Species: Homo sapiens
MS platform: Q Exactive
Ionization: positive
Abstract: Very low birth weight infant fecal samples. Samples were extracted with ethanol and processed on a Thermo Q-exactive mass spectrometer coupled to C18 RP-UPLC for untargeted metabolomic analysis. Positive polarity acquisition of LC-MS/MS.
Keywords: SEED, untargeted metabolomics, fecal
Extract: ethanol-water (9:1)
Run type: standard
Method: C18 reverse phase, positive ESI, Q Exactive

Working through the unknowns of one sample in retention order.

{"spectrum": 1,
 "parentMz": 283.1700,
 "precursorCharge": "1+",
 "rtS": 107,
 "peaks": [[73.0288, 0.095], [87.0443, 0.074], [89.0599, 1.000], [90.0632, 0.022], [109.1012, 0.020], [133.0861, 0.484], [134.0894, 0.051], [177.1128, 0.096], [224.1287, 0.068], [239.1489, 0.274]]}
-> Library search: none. No formula scored well. Low-mass fragments fit 89.0599 C4H9O2+, 87.0443 C4H7O2+, 73.0288 C3H5O2+. Possible markers: 89.0599 (polyethylene glycol unit).

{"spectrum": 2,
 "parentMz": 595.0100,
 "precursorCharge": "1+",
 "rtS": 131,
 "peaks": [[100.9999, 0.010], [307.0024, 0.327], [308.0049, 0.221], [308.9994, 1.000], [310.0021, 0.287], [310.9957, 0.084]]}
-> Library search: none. Ranked ion formulas (unconfirmed): C21H17NaO17P+ (100% of fragment height).

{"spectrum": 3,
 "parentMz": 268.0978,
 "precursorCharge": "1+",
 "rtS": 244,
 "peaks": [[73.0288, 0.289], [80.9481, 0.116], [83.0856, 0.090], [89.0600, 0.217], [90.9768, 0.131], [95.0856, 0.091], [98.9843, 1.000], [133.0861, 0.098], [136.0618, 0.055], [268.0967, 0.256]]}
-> Ion formula probably C16H14NO3+. A better scan would help confirm this. Much of the strong signal is not assigned to this ion.

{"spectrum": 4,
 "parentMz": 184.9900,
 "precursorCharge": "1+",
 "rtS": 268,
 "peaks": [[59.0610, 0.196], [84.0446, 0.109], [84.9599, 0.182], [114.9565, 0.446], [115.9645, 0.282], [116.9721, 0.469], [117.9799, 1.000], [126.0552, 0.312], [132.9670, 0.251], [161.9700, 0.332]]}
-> Reads as inorganic or metal-containing ion. Confidence 0.80.

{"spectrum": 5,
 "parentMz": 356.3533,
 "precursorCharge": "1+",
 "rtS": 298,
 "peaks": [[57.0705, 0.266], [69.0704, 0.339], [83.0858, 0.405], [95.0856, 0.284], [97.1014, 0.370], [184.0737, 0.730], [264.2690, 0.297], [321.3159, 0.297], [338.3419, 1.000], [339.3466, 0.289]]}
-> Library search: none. No formula scored well. Mass differences fit H2O to 338.3419, H2O + NH3 to 321.3159. Low-mass fragments fit 97.1014 C7H13+, 95.0856 C7H11+, 83.0858 C6H11+, 69.0704 C5H9+, 57.0705 C4H9+.

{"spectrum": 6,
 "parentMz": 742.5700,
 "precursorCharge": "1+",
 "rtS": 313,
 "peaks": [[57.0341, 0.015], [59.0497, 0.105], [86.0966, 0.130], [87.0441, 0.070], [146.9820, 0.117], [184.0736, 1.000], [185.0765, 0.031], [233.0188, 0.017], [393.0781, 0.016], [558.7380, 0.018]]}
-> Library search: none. No formula scored well. Low-mass fragments fit 87.0441 C4H7O2+, 86.0966 C5H12N+, 59.0497 C3H7O+.

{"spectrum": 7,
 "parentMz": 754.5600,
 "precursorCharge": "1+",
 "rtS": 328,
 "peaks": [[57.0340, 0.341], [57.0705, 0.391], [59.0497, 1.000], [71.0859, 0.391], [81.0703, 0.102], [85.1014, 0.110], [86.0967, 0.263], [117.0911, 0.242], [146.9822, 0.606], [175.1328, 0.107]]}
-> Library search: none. No formula scored well. Low-mass fragments fit 86.0967 C5H12N+, 85.1014 C6H13+, 81.0703 C6H9+, 71.0859 C5H11+, 59.0497 C3H7O+, 57.0705 C4H9+, 57.0340 C3H5O+. Possible markers: 86.0967 (leucine or isoleucine immonium).

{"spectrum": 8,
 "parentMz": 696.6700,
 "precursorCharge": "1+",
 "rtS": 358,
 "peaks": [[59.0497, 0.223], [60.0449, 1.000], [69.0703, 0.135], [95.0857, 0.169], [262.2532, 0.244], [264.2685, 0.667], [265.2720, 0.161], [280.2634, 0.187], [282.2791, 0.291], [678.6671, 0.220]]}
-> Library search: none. Ranked ion formulas (unconfirmed): C47H86NO2+ (86% of fragment height). Low-mass fragments fit 95.0857 C7H11+, 69.0703 C5H9+, 60.0449 C2H6NO+, 59.0497 C3H7O+.

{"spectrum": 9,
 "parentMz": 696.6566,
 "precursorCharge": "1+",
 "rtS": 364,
 "peaks": [[60.0449, 1.000, "C2H6NO+"], [81.0701, 0.196, "C6H9+"], [95.0858, 0.152, "C7H11+"], [262.2521, 0.318, "C18H32N+"], [264.2685, 0.349, "C18H34N+"], [280.2628, 0.260, "C18H34NO+"], [282.2786, 0.208, "C18H36NO+"], [300.2895, 0.198, "C18H38NO2+"], [678.6545, 0.271], [679.6649, 0.118]]}
-> Ion C43H86NO5+, likely [M+H]+ of C43H85NO5; structure open. Confidence 0.81.

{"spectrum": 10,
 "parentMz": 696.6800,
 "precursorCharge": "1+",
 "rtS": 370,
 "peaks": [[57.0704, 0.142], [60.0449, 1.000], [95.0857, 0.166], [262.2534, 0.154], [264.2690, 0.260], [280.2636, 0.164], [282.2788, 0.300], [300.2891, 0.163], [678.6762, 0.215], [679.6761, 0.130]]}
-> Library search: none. No formula scored well. Low-mass fragments fit 95.0857 C7H11+, 60.0449 C2H6NO+, 57.0704 C4H9+.
